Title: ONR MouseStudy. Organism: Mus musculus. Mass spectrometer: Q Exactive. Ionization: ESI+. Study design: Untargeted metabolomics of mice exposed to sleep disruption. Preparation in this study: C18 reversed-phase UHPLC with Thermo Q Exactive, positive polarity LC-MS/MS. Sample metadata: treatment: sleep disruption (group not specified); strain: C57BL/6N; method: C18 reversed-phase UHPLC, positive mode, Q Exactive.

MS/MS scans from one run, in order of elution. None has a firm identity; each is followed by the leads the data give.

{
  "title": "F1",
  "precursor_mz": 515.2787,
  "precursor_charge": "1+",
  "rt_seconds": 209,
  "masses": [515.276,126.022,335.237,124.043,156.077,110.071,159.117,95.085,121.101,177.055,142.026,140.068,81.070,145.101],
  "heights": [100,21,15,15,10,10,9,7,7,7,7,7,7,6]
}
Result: Small ions: 159.117 C12H15+, 145.101 C11H13+, 95.085 C7H11+, 81.070 C6H9+. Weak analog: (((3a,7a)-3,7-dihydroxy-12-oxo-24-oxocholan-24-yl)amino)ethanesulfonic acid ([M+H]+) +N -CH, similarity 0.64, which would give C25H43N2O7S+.

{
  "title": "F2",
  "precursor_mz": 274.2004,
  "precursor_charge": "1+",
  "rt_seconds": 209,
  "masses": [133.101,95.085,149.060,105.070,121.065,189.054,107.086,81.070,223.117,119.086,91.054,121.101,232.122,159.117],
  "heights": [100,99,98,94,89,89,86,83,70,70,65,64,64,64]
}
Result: Ion formula probably C14H28NO4+. Estimated probability 0.78.
Peaks:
- 159.117 = C12H15+
- 149.060 = C9H9O2+
- 121.065 = C8H9O+
- 119.086 = C9H11+
- 107.086 = C8H11+
- 105.070 = C8H9+
- 95.085 = C7H11+
- 91.054 = C7H7+
- 81.070 = C6H9+

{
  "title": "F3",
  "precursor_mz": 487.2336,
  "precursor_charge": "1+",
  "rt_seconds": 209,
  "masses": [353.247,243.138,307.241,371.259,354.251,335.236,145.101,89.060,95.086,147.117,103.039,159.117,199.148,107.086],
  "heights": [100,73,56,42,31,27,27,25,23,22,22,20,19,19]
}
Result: Likely formula C24H38O8S ([M+H]+, ion C24H39O8S+). Class: Steroids and steroid derivatives. Estimated probability 0.93.
Peaks:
- 307.241 = C23H31+
- 243.138 = C16H19O2+
- 199.148 = C15H19+
- 159.117 = C12H15+
- 147.117 = C11H15+
- 145.101 = C11H13+
- 107.086 = C8H11+
- 103.039 = C4H7O3+
- 95.086 = C7H11+
- 89.060 = C4H9O2+

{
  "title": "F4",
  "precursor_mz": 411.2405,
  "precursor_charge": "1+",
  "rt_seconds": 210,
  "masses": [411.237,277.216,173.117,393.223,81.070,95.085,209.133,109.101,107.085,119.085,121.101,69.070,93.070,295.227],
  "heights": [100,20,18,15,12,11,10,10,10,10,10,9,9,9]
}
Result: Small ions: 119.085 C9H11+, 109.101 C8H13+, 107.085 C8H11+, 95.085 C7H11+, 93.070 C7H9+, 81.070 C6H9+, 69.070 C5H9+.

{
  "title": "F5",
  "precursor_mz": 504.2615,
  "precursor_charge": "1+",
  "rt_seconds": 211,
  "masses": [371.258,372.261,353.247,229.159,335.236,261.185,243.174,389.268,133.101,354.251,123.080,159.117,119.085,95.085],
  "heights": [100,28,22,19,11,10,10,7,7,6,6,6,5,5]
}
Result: Ion formula C24H42NO8S+; adduct and structure open.

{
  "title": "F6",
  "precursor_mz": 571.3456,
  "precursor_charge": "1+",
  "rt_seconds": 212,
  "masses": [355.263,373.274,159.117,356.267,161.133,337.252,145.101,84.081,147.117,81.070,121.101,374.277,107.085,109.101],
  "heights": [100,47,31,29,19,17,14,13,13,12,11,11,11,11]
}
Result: Small ions: 161.133 C12H17+, 159.117 C12H15+, 147.117 C11H15+, 145.101 C11H13+, 109.101 C8H13+, 107.085 C8H11+, 84.081 C5H10N+, 81.070 C6H9+.

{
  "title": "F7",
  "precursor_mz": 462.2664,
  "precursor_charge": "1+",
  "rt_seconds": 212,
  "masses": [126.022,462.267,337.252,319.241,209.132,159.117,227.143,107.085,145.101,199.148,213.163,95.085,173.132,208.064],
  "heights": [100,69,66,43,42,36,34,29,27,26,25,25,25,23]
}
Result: Ion formula probably C26H40NO4S+. Estimated probability 0.64.
Peaks:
- 462.267 = C26H40NO4S+ (precursor)
- 337.252 = C24H33O+
- 319.241 = C24H31+
- 227.143 = C16H19O+
- 213.163 = C16H21+
- 209.132 = C16H17+
- 208.064 = C7H14NO4S+
- 199.148 = C15H19+
- 173.132 = C13H17+
- 159.117 = C12H15+
- 145.101 = C11H13+
- 126.022 = C2H8NO3S+
- 107.085 = C8H11+
- 95.085 = C7H11+

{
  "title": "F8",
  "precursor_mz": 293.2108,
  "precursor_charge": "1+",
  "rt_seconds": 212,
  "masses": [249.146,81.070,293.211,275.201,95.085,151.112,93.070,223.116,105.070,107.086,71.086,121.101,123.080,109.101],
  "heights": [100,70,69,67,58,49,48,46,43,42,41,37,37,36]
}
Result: Ion formula C18H29O3+; adduct and structure open. Estimated probability 1.00.
Peaks:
- 293.211 = C18H29O3+ (precursor)
- 275.201 = C18H27O2+
- 151.112 = C10H15O+
- 123.080 = C8H11O+
- 109.101 = C8H13+
- 107.086 = C8H11+
- 105.070 = C8H9+
- 95.085 = C7H11+
- 93.070 = C7H9+
- 81.070 = C6H9+
- 71.086 = C5H11+

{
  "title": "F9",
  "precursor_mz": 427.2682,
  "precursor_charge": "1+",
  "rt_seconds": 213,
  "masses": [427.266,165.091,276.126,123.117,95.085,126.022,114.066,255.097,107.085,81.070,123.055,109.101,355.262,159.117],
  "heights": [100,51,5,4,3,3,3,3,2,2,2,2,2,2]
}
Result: Ion formula probably C23H39O7+. Another ion of the same compound would help confirm this. Estimated probability 0.76.
Peaks:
- 427.266 = C23H39O7+ (precursor)
- 165.091 = C10H13O2+
- 123.117 = C9H15+
- 109.101 = C8H13+
- 107.085 = C8H11+
- 95.085 = C7H11+
- 81.070 = C6H9+

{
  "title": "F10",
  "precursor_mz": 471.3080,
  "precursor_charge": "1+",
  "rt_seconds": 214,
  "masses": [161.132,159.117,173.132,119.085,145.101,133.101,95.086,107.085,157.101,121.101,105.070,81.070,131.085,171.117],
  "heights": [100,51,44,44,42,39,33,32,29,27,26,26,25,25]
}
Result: Likely formula C29H42O5 ([M+H]+, ion C29H43O5+). Estimated probability 0.86.
Peaks:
- 173.132 = C13H17+
- 171.117 = C13H15+
- 161.132 = C12H17+
- 159.117 = C12H15+
- 157.101 = C12H13+
- 145.101 = C11H13+
- 131.085 = C10H11+
- 119.085 = C9H11+
- 107.085 = C8H11+
- 105.070 = C8H9+
- 95.086 = C7H11+
- 81.070 = C6H9+

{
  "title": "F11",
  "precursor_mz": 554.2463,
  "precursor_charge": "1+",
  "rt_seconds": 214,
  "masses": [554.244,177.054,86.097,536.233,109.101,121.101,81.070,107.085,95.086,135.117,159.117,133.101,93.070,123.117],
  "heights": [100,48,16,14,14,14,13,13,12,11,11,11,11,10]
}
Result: Small ions: 159.117 C12H15+, 135.117 C10H15+, 123.117 C9H15+, 109.101 C8H13+, 107.085 C8H11+, 95.086 C7H11+, 93.070 C7H9+, 86.097 C5H12N+, 81.070 C6H9+. Often a marker: 86.097 (leucine or isoleucine immonium); isomers are possible.

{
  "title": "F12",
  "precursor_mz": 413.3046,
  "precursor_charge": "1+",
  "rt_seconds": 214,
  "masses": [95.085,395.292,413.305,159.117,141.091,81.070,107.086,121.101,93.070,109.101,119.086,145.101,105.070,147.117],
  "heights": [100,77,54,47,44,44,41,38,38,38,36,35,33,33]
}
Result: Small ions: 159.117 C12H15+, 147.117 C11H15+, 145.101 C11H13+, 119.086 C9H11+, 109.101 C8H13+, 107.086 C8H11+, 105.070 C8H9+, 95.085 C7H11+, 93.070 C7H9+, 81.070 C6H9+.

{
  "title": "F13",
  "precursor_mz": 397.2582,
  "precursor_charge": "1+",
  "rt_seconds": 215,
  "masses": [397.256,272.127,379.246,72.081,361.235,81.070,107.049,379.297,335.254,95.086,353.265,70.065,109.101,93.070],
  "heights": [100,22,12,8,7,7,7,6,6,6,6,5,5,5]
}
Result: Small ions: 109.101 C8H13+, 95.086 C7H11+, 93.070 C7H9+, 81.070 C6H9+, 72.081 C4H10N+, 70.065 C4H8N+. Often a marker: 70.065 (proline immonium); isomers are possible.

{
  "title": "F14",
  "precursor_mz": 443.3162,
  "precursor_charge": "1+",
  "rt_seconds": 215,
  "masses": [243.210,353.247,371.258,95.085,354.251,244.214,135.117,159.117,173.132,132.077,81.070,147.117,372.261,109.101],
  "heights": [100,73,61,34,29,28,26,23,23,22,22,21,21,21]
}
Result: Small ions: 173.132 C13H17+, 159.117 C12H15+, 147.117 C11H15+, 135.117 C10H15+, 109.101 C8H13+, 95.085 C7H11+, 81.070 C6H9+.

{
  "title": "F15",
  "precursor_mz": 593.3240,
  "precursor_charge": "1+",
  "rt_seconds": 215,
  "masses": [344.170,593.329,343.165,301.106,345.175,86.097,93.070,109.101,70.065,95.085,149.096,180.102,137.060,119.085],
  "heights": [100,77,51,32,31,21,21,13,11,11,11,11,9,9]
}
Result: Small ions: 119.085 C9H11+, 109.101 C8H13+, 95.085 C7H11+, 93.070 C7H9+, 86.097 C5H12N+, 70.065 C4H8N+. Often a marker: 86.097 (leucine or isoleucine immonium); isomers are possible.

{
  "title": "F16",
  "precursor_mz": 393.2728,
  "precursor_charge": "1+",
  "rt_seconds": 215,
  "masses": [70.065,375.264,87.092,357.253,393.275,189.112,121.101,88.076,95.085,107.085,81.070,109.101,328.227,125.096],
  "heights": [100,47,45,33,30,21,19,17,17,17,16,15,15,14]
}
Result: Likely formula C22H36N2O4 ([M+H]+, ion C22H37N2O4+). Estimated probability 0.82.
Peaks:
- 393.275 = C22H37N2O4+ (precursor)
- 375.264 = C22H35N2O3+
- 357.253 = C22H33N2O2+
- 328.227 = C21H30NO2+
- 189.112 = C9H17O4+
- 125.096 = C8H13O+
- 109.101 = C8H13+
- 107.085 = C8H11+
- 95.085 = C7H11+
- 88.076 = C4H10NO+
- 87.092 = C4H11N2+
- 81.070 = C6H9+
- 70.065 = C4H8N+

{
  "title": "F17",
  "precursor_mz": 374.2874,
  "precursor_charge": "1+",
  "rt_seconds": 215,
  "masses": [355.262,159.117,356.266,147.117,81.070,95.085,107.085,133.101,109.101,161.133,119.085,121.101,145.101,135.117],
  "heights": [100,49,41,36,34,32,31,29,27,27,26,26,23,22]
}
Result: Ion formula probably C20H40NO5+. A better scan would help confirm this. Estimated probability 0.75.
Peaks:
- 161.133 = C12H17+
- 159.117 = C12H15+
- 147.117 = C11H15+
- 145.101 = C11H13+
- 135.117 = C10H15+
- 119.085 = C9H11+
- 109.101 = C8H13+
- 107.085 = C8H11+
- 95.085 = C7H11+
- 81.070 = C6H9+

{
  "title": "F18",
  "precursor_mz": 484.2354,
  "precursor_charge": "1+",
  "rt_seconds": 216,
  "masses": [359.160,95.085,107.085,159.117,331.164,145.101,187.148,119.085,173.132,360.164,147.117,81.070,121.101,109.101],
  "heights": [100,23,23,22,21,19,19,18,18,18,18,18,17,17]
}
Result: Small ions: 173.132 C13H17+, 159.117 C12H15+, 147.117 C11H15+, 145.101 C11H13+, 119.085 C9H11+, 109.101 C8H13+, 107.085 C8H11+, 95.085 C7H11+, 81.070 C6H9+.

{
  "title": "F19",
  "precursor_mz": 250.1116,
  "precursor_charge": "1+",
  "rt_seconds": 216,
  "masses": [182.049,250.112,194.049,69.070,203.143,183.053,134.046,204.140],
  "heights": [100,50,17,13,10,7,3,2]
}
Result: [M+H]+ of C11H15N5S; best candidate, uncertain: N-(3-methylbut-2-enyl)-2-methylsulfanyl-7H-purin-6-amine, CSc1nc(NCC=C(C)C)c2[nH]cnc2n1. Class: Imidazopyrimidines. Estimated probability 0.67.
Peaks:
- 250.112 = C11H16N5S+ (precursor)
- 194.049 = C7H8N5S+
- 182.049 = C6H8N5S+
- 69.070 = C5H9+
Chance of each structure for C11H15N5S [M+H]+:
- N-(3-methylbut-2-enyl)-2-methylsulfanyl-7H-purin-6-amine, CSc1nc(NCC=C(C)C)c2[nH]cnc2n1, p=0.67
- not listed, p=0.33

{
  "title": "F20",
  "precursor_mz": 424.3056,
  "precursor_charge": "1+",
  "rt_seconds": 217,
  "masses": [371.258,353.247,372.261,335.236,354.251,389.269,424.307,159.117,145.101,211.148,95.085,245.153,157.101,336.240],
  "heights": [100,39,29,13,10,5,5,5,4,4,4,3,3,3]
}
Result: [M+NH4]+ of C24H38O5; probably 3-Dehydrocholic acid, CC(CCC(=O)O)C1CCC2C3C(O)CC4CC(=O)CCC4(C)C3CC(O)C12C or a near isomer. Class: Steroids and steroid derivatives. Estimated probability 0.88.
Peaks:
- 424.307 = C24H42NO5+ (precursor)
- 389.269 = C24H37O4+
- 371.258 = C24H35O3+
- 353.247 = C24H33O2+
- 335.236 = C24H31O+
- 159.117 = C12H15+
Chance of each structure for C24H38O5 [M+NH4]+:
- 3-Dehydrocholic acid, CC(CCC(=O)O)C1CCC2C3C(O)CC4CC(=O)CCC4(C)C3CC(O)C12C, p=0.39
- not listed, p=0.61

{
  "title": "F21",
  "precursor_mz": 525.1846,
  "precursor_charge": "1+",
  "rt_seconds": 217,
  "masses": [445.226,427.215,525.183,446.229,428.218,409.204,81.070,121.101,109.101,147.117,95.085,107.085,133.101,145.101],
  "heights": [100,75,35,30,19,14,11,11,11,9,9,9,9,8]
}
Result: Neutral losses: SO3 to 445.226. Small ions: 147.117 C11H15+, 145.101 C11H13+, 109.101 C8H13+, 107.085 C8H11+, 95.085 C7H11+, 81.070 C6H9+.

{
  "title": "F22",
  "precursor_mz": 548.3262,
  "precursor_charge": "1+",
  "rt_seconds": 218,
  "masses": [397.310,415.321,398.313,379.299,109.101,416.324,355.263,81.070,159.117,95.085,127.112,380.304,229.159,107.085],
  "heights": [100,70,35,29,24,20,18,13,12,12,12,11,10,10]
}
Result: Ion formula probably C27H50NO8S+.

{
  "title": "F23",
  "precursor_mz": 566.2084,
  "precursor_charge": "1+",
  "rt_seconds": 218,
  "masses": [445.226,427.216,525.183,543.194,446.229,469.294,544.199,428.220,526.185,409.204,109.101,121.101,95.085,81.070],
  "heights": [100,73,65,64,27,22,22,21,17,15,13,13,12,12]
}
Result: Ion formula probably C31H33O10+. The selected precursor is its M+1 isotope peak.

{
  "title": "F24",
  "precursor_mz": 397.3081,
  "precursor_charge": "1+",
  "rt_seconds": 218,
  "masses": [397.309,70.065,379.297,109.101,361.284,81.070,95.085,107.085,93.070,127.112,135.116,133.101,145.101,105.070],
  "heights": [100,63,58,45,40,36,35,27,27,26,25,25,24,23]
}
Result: Neutral losses: H2O to 379.297. Small ions: 145.101 C11H13+, 135.116 C10H15+, 109.101 C8H13+, 107.085 C8H11+, 105.070 C8H9+, 95.085 C7H11+, 93.070 C7H9+, 81.070 C6H9+, 70.065 C4H8N+. Often a marker: 70.065 (proline immonium); isomers are possible.

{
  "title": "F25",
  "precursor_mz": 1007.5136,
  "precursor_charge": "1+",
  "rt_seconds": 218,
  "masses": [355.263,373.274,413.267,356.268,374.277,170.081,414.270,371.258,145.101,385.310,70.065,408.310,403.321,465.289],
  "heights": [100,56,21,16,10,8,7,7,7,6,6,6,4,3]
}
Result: Small ions: 145.101 C11H13+, 70.065 C4H8N+.

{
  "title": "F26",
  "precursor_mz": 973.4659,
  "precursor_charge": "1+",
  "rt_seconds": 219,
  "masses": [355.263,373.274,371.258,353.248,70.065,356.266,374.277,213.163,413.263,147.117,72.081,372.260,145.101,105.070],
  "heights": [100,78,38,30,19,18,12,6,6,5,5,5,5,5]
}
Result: Small ions: 147.117 C11H15+, 72.081 C4H10N+, 70.065 C4H8N+. Often a marker: 70.065 (proline immonium); isomers are possible.

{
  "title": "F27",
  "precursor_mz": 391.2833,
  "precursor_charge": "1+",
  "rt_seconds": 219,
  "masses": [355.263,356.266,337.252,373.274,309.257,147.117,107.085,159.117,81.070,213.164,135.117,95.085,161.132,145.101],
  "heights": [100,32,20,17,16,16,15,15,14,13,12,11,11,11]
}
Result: [M+H]+ of C24H38O4; probably 12-Ketolithocholic acid, CC(CCC(=O)O)C1CCC2C3CCC4CC(O)CCC4(C)C3CC(=O)C12C or a near isomer. Class: Steroids and steroid derivatives. Estimated probability 0.81.
Peaks:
- 373.274 = C24H37O3+
- 355.263 = C24H35O2+
- 337.252 = C24H33O+
- 309.257 = C23H33+
- 213.164 = C16H21+
- 161.132 = C12H17+
- 159.117 = C12H15+
- 147.117 = C11H15+
- 145.101 = C11H13+
- 135.117 = C10H15+
- 107.085 = C8H11+
- 95.085 = C7H11+
- 81.070 = C6H9+
Chance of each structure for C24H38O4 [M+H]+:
- 12-Ketolithocholic acid, CC(CCC(=O)O)C1CCC2C3CCC4CC(O)CCC4(C)C3CC(=O)C12C, p=0.29
- CC(CCC(=O)O)C1CCC2C3CCC4CCCCC4(C)C3C(=O)C(O)C12C, p=0.07
- 3beta-Hydroxy-11-oxo-5beta-cholan-24-oic Acid, CC(CCC(=O)O)C1CCC2C3CCC4CC(O)CCC4(C)C3C(=O)CC12C, p=0.04
- 3a,7k-chenodeoxy-cholic-acid, CC(CCC(=O)O)C1CCC2C3C(=O)CC4CC(O)CCC4(C)C3CCC12C, p=0.04
- 7beta-Hydroxy-12-oxo-5beta-cholan-24-oic Acid, CC(CCC(=O)O)C1CCC2C3C(O)CC4CCCCC4(C)C3CC(=O)C12C, p=0.04
- not listed, p=0.52

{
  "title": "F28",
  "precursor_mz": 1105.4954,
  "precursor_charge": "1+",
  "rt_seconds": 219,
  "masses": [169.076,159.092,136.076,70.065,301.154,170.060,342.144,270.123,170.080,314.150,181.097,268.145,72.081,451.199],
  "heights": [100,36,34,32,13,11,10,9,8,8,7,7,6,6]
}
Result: Small ions: 159.092 C10H11N2+, 72.081 C4H10N+, 70.065 C4H8N+. Often a marker: 159.092 (tryptophan immonium), 70.065 (proline immonium); isomers are possible.

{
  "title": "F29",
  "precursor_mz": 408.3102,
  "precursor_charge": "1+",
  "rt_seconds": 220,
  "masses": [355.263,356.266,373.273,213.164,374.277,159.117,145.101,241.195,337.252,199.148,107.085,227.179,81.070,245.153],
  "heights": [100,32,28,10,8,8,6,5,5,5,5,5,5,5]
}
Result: Tentatively 7alpha-hydroxy-3-oxo-5beta-cholan-24-oate, CC(CCC(=O)O)C1CCC2C3C(O)CC4CC(=O)CCC4(C)C3CCC12C or a related isomer (C24H38O4, [M+NH4]+). Class: Steroids and steroid derivatives. Estimated probability 0.69.
Peaks:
- 373.273 = C24H37O3+
- 355.263 = C24H35O2+
- 337.252 = C24H33O+
- 213.164 = C16H21+
- 199.148 = C15H19+
- 159.117 = C12H15+
- 145.101 = C11H13+
- 107.085 = C8H11+
- 81.070 = C6H9+
Chance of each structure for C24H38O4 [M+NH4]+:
- Apocholic acid, CC(CCC(=O)O)C1CCC2=C3CCC4CC(O)CCC4(C)C3CC(O)C21C, p=0.30
- 7alpha-hydroxy-3-oxo-5beta-cholan-24-oate, CC(CCC(=O)O)C1CCC2C3C(O)CC4CC(=O)CCC4(C)C3CCC12C, p=0.12
- not listed, p=0.58
